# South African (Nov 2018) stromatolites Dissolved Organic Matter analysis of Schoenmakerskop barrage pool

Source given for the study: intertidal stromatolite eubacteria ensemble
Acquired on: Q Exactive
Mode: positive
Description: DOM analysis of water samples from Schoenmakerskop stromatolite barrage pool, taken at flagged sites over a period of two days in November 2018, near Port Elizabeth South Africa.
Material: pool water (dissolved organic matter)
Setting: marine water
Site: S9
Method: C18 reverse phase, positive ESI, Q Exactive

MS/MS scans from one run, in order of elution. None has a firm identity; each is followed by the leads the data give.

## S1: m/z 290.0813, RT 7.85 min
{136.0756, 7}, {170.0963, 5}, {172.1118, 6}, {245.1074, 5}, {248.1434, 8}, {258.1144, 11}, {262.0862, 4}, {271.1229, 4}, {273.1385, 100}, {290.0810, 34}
Composition C18H12NO3+; not identified further. This scan alone may not settle the call.

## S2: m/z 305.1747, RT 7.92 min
{107.0854, 19} [C8H11+], {109.0648, 32} [C7H9O+], {151.0753, 28} [C9H11O2+], {227.1430, 20} [C16H19O+ (loss of C2H6O3)], {245.0917, 47}, {245.1173, 21} [C15H17O3+ (loss of C3H8O)], {245.1535, 34} [C16H21O2+ (loss of C2H4O2)], {259.1694, 21} [C17H23O2+ (loss of CH2O2)], {287.1641, 45} [C18H23O3+ (loss of H2O)], {305.1741, 100} [precursor]
Composition C18H25O4+; not identified further. Confidence 0.99.

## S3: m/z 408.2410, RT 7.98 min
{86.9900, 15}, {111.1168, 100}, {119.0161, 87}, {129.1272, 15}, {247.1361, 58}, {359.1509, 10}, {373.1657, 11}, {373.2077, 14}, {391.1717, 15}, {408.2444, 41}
Tentative formulas, best first: C19H38NO6S+, score 0.08. By mass alone: 129.1272 C8H17O+, 111.1168 C8H15+.
